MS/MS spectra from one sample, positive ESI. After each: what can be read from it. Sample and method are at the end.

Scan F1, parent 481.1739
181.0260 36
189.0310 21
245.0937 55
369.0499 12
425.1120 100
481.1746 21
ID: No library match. Formula candidates: C20H35O9P2+ 0.49; C25H31NaO6P+ 0.24. Neutral losses: C4H8 to 425.1120. RT = 5.2 min

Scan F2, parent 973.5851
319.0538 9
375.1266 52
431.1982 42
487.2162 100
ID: Tentative composition C58H87O8P2+. A better scan would help confirm this. RT = 6.2 min.
Annotated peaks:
487.2162 C27H37O4P2+
431.1982 C24H32O5P+
375.1266 C20H25O3P2+
Candidates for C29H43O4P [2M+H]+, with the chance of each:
CC(C)(C)c1cc2c(c(C(C)(C)C)c1)OP(=O)(O)Oc1c(cc(C(C)(C)C)cc1C(C)(C)C)C2 30%
other 70%

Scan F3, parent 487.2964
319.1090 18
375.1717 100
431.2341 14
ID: Tentatively CC(C)(C)c1cc2c(c(C(C)(C)C)c1)OP(=O)(O)Oc1c(cc(C(C)(C)C)cc1C(C)(C)C)C2 (C29H43O4P, [M+H]+). Likely class: Organic phosphoric acids and derivatives. RT = 5.8 min.
Annotated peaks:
431.2341 C25H36O4P+ (C4H8 lost)
375.1717 C21H28O4P+
319.1090 C17H20O4P+
Candidates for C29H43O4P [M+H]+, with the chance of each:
CC(C)(C)c1cc2c(c(C(C)(C)C)c1)OP(=O)(O)Oc1c(cc(C(C)(C)C)cc1C(C)(C)C)C2 54%
CC(C)(C)c1ccc2c(C(C)(C)C)c1Cc1c(C(C)(C)C)ccc(c1C(C)(C)C)OP(=O)(O)O2 4%
COP1(=O)Oc2c(cc(C(C)(C)C)cc2C(C)(C)C)-c2cc(C(C)(C)C)cc(C(C)(C)C)c2O1 4%
CC(C)(C)c1cc2c(c(C(C)(C)C)c1)Cc1c(cc(C(C)(C)C)cc1C(C)(C)C)OP(=O)(O)O2 4%
other 34%

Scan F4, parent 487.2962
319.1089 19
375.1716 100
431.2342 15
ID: Tentatively CC(C)(C)c1cc2c(c(C(C)(C)C)c1)OP(=O)(O)Oc1c(cc(C(C)(C)C)cc1C(C)(C)C)C2 (C29H43O4P, [M+H]+). Likely class: Organic phosphoric acids and derivatives. RT = 5.4 min.
Annotated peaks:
431.2342 C25H36O4P+ (C4H8 lost)
375.1716 C21H28O4P+
319.1089 C17H20O4P+
Candidates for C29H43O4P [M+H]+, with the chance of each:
CC(C)(C)c1cc2c(c(C(C)(C)C)c1)OP(=O)(O)Oc1c(cc(C(C)(C)C)cc1C(C)(C)C)C2 54%
CC(C)(C)c1ccc2c(C(C)(C)C)c1Cc1c(C(C)(C)C)ccc(c1C(C)(C)C)OP(=O)(O)O2 4%
COP1(=O)Oc2c(cc(C(C)(C)C)cc2C(C)(C)C)-c2cc(C(C)(C)C)cc(C(C)(C)C)c2O1 4%
CC(C)(C)c1cc2c(c(C(C)(C)C)c1)Cc1c(cc(C(C)(C)C)cc1C(C)(C)C)OP(=O)(O)O2 4%
other 34%

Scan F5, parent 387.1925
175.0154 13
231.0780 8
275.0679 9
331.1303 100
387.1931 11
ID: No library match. Formula candidates: C19H32O6P+ 0.44. Neutral losses: C4H8 to 331.1303. RT = 4.6 min

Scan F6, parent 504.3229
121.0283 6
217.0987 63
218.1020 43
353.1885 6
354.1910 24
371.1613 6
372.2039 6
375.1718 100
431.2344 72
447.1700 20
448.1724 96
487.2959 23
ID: Tentatively CC(C)(C)c1cc2c(c(C(C)(C)C)c1)OP(=O)(O)Oc1c(cc(C(C)(C)C)cc1C(C)(C)C)C2 (C29H43O4P, [M+NH4]+). A better scan would help confirm this. RT = 5.4 min.
Annotated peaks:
487.2959 C29H44O4P+ (NH3 lost)
431.2344 C25H36O4P+ (C4H11N lost)
375.1718 C21H28O4P+
217.0987 C10H18O3P+
Candidates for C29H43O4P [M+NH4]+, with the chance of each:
CC(C)(C)c1cc2c(c(C(C)(C)C)c1)OP(=O)(O)Oc1c(cc(C(C)(C)C)cc1C(C)(C)C)C2 57%
other 43%

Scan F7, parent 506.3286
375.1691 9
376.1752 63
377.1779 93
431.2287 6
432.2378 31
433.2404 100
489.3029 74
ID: Tentative composition C29H47NO4P+. The selected precursor is its M+2 isotope peak. RT = 6.2 min

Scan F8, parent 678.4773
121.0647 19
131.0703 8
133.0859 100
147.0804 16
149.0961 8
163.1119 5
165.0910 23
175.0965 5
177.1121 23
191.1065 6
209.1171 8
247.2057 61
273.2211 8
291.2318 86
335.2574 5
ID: Tentatively CCCCCCCCCc1ccc(OCCOCCOCCOCCOCCOCCOCCOCCOCCOCCO)cc1 or a related isomer (C35H64O11, [M+NH4]+). Likely class: Phenol ethers. RT = 6.4 min.
Annotated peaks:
335.2574 C21H35O3+
291.2318 C19H31O2+
273.2211 C19H29O+
247.2057 C17H27O+
209.1171 C12H17O3+
191.1065 C12H15O2+
177.1121 C8H17O4+
175.0965 C8H15O4+
165.0910 C10H13O2+
163.1119 C11H15O+
149.0961 C10H13O+
147.0804 C10H11O+
133.0859 C6H13O3+
131.0703 C6H11O3+
121.0647 C8H9O+
Candidates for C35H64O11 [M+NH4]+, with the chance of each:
CCCCCCCCCc1ccc(OCCOCCOCCOCCOCCOCCOCCOCCOCCOCCO)cc1 34%
CC(C)CC(C)CC(C)c1ccc(OCCOCCOCCOCCOCCOCCOCCOCCOCCOCCO)cc1 6%
CCC(C)CCC(CC)c1ccc(OCCOCCOCCOCCOCCOCCOCCOCCOCCOCCO)cc1 6%
CCCCCCC(C)(C)c1ccc(OCCOCCOCCOCCOCCOCCOCCOCCOCCOCCO)cc1 4%
CC(C)CCCCCCc1ccc(OCCOCCOCCOCCOCCOCCOCCOCCOCCOCCO)cc1 3%
other 47%

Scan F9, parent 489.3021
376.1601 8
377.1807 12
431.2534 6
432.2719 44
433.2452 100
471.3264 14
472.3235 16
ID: Tentative composition C29H44O4P+. The selected precursor is its M+2 isotope peak. RT = 6.0 min

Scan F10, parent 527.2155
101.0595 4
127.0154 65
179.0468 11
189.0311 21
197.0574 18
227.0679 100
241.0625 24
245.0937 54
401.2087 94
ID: Likely formula C22H40O10P2 ([M+H]+, ion C22H41O10P2+). RT = 4.4 min.
Annotated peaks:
401.2087 C20H34O6P+
245.0937 C11H18O4P+
241.0625 C11H14O4P+
227.0679 C7H16O6P+
197.0574 C6H14O5P+
189.0311 C7H10O4P+
179.0468 C6H12O4P+
127.0154 C2H8O4P+
101.0595 C5H9O2+
Candidates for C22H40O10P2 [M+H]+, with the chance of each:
COP(=O)(OC)OCC(CO)(CO)COP(=O)(OC)Oc1ccc(C(C)(C)C)cc1C(C)(C)C (in silico) 14%
other 86%

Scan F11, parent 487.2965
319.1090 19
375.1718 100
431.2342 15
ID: Tentatively CC(C)(C)c1cc2c(c(C(C)(C)C)c1)OP(=O)(O)Oc1c(cc(C(C)(C)C)cc1C(C)(C)C)C2 (C29H43O4P, [M+H]+). Likely class: Organic phosphoric acids and derivatives. RT = 6.3 min.
Annotated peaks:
431.2342 C25H36O4P+ (C4H8 lost)
375.1718 C21H28O4P+
319.1090 C17H20O4P+
Candidates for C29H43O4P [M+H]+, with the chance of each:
CC(C)(C)c1cc2c(c(C(C)(C)C)c1)OP(=O)(O)Oc1c(cc(C(C)(C)C)cc1C(C)(C)C)C2 54%
CC(C)(C)c1ccc2c(C(C)(C)C)c1Cc1c(C(C)(C)C)ccc(c1C(C)(C)C)OP(=O)(O)O2 4%
COP1(=O)Oc2c(cc(C(C)(C)C)cc2C(C)(C)C)-c2cc(C(C)(C)C)cc(C(C)(C)C)c2O1 4%
CC(C)(C)c1cc2c(c(C(C)(C)C)c1)Cc1c(cc(C(C)(C)C)cc1C(C)(C)C)OP(=O)(O)O2 4%
other 34%

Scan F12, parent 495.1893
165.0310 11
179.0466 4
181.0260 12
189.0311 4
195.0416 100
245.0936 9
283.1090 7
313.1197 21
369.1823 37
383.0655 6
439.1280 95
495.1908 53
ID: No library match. Formula candidates: C21H37O9P2+ 0.88. Top candidate: [M+H]+ of C21H36O9P2. Assuming C21H37O9P2+: peaks explained: 439.1280 C17H29O9P2+, 383.0655 C13H21O9P2+, 369.1823 C19H30O5P+, 313.1197 C15H22O5P+, 283.1090 C14H20O4P+, 245.0936 C11H18O4P+, 195.0416 C6H12O5P+, 189.0311 C7H10O4P+, 181.0260 C5H10O5P+, 179.0466 C6H12O4P+, 165.0310 C5H10O4P+. Neutral losses: C4H8 to 439.1280. RT = 4.5 min

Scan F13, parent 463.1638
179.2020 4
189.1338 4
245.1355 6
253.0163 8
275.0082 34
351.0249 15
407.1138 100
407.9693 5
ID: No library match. Formula candidates: C21H27N4O6S+ 0.33; C29H23N2O4+ 0.25. RT = 4.9 min

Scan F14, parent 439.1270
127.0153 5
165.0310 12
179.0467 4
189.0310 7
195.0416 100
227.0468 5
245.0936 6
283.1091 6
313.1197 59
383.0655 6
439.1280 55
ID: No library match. Formula candidates: C17H29O9P2+ 0.43; C22H25NaO6P+ 0.17. RT = 4.5 min

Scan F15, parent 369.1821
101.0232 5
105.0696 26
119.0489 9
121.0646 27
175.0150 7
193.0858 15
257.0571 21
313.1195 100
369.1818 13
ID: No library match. Formula candidates: C19H30O5P+ 0.48. Neutral losses: C4H8 to 313.1195. Fragments with one fitting formula: 121.0646 C8H9O+, 105.0696 C8H9+. RT = 5.0 min

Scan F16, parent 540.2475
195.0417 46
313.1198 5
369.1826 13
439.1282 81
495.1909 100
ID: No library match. Formula candidates: C23H44NO9P2+ 0.46; C28H40NNaO6P+ 0.17. Neutral losses: C2H7N to 495.1909. RT = 4.5 min

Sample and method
Acquired on: LTQ Velos ETD
Preparation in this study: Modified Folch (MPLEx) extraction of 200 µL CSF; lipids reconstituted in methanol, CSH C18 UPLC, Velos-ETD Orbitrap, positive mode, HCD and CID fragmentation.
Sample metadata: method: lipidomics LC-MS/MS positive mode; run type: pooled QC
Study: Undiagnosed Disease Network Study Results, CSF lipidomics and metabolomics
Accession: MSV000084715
